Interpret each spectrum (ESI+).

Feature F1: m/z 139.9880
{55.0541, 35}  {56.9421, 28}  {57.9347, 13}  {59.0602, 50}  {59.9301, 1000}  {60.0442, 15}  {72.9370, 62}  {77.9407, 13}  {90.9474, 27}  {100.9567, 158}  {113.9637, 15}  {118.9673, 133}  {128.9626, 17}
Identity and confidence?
Likely inorganic or metal-containing ion. (p = 0.80). tR 682 s.

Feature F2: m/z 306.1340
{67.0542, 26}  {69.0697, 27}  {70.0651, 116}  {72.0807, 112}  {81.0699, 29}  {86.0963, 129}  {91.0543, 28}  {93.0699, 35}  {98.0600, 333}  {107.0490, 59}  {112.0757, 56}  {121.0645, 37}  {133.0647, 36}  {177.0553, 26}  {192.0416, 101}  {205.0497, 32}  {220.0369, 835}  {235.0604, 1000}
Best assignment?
Fragment formulas: 235.0604 C12H11O5+, 107.0490 C7H7O+, 98.0600 C5H8NO+, 86.0963 C5H12N+, 72.0807 C4H10N+, 70.0651 C4H8N+. [M+H]+ of C16H19NO5; a weak lead is COc1c(C=CC(=O)N2CCCC2)cc2c(c1OC)OCO2 or something close to it. (p = 0.50). tR 683 s.
Possible structures for C16H19NO5 [M+H]+ (probability): COc1c(C=CC(=O)N2CCCC2)cc2c(c1OC)OCO2 28% | COc1cc(C=CC(=O)N2CCCC2)c(OC)c2c1OCO2 28% | something else 44%

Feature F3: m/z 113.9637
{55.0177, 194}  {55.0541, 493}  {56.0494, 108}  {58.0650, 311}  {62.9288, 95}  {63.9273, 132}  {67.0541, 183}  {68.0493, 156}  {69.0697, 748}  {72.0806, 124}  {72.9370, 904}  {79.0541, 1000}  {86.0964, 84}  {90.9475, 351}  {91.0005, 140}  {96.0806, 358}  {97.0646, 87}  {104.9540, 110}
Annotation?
No confident match or formula. tR 683 s.

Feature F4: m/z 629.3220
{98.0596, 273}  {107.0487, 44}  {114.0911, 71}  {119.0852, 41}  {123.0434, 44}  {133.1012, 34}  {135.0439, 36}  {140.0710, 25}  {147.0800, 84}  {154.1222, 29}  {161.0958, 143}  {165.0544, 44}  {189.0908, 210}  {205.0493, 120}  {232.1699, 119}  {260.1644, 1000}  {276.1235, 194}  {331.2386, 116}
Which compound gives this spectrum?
Low-mass fragments fit 114.0911 C6H12NO+, 98.0596 C5H8NO+. Candidate ion formulas, none certain: C37H45N2O7+ (100% of fragment height). tR 684 s.

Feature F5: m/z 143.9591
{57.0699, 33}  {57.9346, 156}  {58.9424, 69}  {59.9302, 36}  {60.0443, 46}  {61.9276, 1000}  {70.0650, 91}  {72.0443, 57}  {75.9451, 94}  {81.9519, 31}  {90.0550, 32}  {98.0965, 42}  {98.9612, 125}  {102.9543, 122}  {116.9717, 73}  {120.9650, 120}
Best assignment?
Likely inorganic or metal-containing ion. (p = 0.80). tR 685 s.

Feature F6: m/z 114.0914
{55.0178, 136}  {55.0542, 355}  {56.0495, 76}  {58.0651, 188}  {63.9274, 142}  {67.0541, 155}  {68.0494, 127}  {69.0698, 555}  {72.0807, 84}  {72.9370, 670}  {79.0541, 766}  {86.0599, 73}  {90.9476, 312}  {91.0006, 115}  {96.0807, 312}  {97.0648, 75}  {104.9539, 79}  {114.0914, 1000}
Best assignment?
Losses from the precursor: H2O to 96.0807, H2O + NH3 to 79.0541, CH3NO to 69.0698, C3H9N to 55.0178. Fragment formulas: 96.0807 C6H10N+, 79.0541 C6H7+, 69.0698 C5H9+, 67.0541 C5H7+, 58.0651 C3H8N+, 55.0542 C4H7+. C6H12NO+; most likely C6H11NO as [M+H]+. No structure assigned. (p = 0.79). tR 685 s.
Possible structures (probability): Caprolactam, OC1=NCCCCC1 as [M+H]+ 12% | Aminocaproic acid, NCCCCCC(=O)O as [M+H-H2O]+ 4% | Leucine, CC(C)CC(N)C(=O)O as [M+H-H2O]+ 4% | 3-iminohexan-2-one, CCCC(=N)C(C)=O as [M+H]+ 3% | something else 77%

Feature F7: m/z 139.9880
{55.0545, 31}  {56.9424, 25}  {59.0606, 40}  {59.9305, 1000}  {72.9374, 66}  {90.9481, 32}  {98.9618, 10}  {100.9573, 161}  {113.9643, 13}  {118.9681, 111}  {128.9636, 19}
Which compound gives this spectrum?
Likely inorganic or metal-containing ion. (p = 0.80). tR 685 s.

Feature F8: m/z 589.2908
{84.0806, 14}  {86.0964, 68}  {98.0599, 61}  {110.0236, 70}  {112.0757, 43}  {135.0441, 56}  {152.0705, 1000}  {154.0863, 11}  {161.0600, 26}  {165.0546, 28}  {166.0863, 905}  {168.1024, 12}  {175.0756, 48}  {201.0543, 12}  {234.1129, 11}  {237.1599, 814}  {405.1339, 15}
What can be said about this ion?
Composition C34H41N2O7+; not identified further. Likely class: Benzodioxoles. This scan alone may not settle the call. (p = 0.90). tR 686 s.

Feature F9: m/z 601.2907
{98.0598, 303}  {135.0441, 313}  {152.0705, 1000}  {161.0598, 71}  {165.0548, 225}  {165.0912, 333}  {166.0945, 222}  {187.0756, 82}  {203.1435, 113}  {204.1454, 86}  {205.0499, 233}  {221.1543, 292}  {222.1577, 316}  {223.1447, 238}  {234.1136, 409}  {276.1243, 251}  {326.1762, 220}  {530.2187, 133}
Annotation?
Low-mass fragments fit 165.0912 C10H13O2+, 152.0705 C8H10NO2+, 98.0598 C5H8NO+. tR 686 s.

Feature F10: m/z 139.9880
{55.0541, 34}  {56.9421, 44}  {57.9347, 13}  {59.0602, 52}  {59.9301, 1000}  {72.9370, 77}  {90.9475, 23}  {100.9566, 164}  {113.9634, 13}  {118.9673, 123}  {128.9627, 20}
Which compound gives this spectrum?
Likely inorganic or metal-containing ion. (p = 0.80). tR 689 s.

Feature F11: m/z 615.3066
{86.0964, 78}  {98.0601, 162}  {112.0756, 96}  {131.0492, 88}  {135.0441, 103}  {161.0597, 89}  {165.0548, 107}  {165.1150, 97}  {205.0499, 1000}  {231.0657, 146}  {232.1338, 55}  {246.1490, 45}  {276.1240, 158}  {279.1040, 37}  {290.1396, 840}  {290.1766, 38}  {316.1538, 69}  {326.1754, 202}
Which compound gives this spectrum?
Main product ions: 326.1754 C20H24NO3+, 290.1396 C16H20NO4+, 205.0499 C11H9O4+, 98.0601 C5H8NO+. C36H43N2O7+; most likely C36H42N2O7 as [M+H]+. No structure assigned. Likely class: Benzodioxoles. (p = 0.76). tR 690 s.

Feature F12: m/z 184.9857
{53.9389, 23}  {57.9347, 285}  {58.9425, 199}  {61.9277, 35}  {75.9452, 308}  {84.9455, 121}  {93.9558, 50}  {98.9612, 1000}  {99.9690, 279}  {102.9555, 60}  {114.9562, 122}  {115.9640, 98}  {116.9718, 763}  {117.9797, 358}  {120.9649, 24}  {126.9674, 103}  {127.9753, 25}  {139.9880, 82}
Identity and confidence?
Likely inorganic or metal-containing ion. (p = 0.80). tR 690 s.

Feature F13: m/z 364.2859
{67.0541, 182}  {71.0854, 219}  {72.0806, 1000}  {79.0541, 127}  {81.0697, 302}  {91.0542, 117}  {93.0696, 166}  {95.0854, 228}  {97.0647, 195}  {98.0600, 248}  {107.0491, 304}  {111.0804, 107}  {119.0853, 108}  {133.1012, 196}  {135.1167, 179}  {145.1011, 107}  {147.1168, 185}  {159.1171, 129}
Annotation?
Assigned ions: 107.0491 C7H7O+, 98.0600 C5H8NO+, 81.0697 C6H9+, 72.0806 C4H10N+. C22H38NO3+; most likely C22H37NO3 as [M+H]+. No structure assigned. (p = 0.70). tR 691 s.

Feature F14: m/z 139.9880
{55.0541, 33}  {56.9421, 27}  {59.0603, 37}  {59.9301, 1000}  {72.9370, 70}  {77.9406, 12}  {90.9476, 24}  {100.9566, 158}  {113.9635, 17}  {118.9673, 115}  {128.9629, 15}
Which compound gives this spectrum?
Likely inorganic or metal-containing ion. (p = 0.80). tR 691 s.

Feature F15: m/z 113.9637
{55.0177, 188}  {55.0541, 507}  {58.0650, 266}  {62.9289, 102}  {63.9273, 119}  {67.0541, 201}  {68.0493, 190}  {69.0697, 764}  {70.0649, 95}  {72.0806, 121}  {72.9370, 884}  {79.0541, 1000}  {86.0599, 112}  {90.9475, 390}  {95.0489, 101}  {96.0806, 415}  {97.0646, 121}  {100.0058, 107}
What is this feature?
Unknown. tR 692 s.

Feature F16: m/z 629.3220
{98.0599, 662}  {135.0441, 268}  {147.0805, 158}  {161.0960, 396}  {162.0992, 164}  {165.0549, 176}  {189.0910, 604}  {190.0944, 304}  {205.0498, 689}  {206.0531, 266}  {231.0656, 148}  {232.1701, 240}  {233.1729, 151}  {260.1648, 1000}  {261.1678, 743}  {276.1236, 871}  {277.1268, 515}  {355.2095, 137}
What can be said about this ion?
Low-mass fragments fit 98.0599 C5H8NO+. tR 693 s.

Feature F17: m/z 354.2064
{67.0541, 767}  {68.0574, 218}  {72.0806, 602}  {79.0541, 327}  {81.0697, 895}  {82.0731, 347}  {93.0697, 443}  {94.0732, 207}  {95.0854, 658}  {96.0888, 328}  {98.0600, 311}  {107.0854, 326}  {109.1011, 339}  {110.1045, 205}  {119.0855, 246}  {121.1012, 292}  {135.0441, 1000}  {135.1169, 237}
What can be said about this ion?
Composition C22H28NO3+; not identified further. Likely class: Benzodioxoles. This scan alone may not settle the call. (p = 0.96). tR 696 s.

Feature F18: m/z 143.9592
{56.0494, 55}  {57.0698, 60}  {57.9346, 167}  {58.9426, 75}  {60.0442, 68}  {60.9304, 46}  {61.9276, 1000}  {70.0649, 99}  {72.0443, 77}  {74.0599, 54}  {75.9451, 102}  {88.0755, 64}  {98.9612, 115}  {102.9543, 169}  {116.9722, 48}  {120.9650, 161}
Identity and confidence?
Likely inorganic or metal-containing ion. (p = 0.80). tR 698 s.

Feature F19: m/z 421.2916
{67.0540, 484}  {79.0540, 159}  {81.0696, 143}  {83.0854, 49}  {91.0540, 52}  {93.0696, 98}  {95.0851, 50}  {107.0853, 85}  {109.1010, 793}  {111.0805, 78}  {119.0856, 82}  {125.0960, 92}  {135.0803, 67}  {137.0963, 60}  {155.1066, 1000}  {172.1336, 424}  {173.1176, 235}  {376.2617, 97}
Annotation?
Low-mass fragments fit 155.1066 C9H15O2+, 109.1010 C8H13+, 67.0540 C5H7+. Candidate ion formulas, none certain: C20H41N2O7+ (96% of fragment height). tR 699 s.

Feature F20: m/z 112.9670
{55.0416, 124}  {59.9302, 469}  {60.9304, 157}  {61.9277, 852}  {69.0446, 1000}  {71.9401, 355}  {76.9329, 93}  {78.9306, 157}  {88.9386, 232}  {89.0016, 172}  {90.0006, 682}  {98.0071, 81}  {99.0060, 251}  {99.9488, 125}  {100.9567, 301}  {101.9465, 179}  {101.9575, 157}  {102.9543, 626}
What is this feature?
Likely inorganic or metal-containing ion. (p = 0.80). tR 699 s.

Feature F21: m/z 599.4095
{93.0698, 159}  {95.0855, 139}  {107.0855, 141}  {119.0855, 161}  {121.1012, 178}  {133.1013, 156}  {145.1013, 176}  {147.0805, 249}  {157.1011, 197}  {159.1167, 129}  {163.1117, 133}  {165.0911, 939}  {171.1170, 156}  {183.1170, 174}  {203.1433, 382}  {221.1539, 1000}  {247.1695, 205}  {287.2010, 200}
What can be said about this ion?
Fragments: 221.1539 C14H21O2+, 203.1433 C14H19O+, 165.0911 C10H13O2+, 147.0805 C10H11O+. Tentative composition C40H55O4+. (p = 0.81). tR 700 s.

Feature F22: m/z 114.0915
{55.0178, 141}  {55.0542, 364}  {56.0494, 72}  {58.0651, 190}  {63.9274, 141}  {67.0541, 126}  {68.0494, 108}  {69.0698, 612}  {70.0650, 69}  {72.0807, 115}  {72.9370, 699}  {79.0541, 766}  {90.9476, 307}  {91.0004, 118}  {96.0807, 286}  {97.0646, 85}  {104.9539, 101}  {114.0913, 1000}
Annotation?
Losses from the precursor: H2O to 96.0807, H2O + NH3 to 79.0541, CH3NO to 69.0698, C3H9N to 55.0178. Fragment formulas: 79.0541 C6H7+, 69.0698 C5H9+, 55.0542 C4H7+. C6H12NO+; most likely C6H11NO as [M+H]+. No structure assigned. (p = 0.79). tR 701 s.
Possible structures (probability): Caprolactam, OC1=NCCCCC1 as [M+H]+ 12% | Aminocaproic acid, NCCCCCC(=O)O as [M+H-H2O]+ 4% | Leucine, CC(C)CC(N)C(=O)O as [M+H-H2O]+ 4% | 3-iminohexan-2-one, CCCC(=N)C(C)=O as [M+H]+ 3% | something else 77%

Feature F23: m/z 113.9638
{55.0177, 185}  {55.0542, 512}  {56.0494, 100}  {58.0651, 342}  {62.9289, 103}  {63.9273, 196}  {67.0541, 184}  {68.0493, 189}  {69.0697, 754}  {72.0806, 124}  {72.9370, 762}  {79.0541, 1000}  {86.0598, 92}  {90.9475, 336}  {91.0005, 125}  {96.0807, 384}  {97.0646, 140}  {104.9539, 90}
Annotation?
Not annotated. tR 702 s.

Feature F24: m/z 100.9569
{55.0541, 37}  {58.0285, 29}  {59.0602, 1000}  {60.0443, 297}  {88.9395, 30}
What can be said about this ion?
No confident match or formula. tR 702 s.

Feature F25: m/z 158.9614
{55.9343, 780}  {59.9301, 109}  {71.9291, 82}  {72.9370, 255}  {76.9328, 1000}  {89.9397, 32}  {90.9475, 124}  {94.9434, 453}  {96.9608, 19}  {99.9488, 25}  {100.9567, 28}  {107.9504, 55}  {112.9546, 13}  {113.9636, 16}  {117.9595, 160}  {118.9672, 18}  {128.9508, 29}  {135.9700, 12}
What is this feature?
Likely inorganic or metal-containing ion. (p = 0.80). tR 702 s.

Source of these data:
Organism: Piper
Instrument: Orbitrap ID-X
Preparation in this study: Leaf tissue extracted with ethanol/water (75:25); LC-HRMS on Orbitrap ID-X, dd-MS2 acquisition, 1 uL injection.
Material: leaf
Method: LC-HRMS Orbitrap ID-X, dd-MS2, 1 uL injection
Extract: ethanol/water 75:25
Title: Piper Plants LC-HRMS Screening
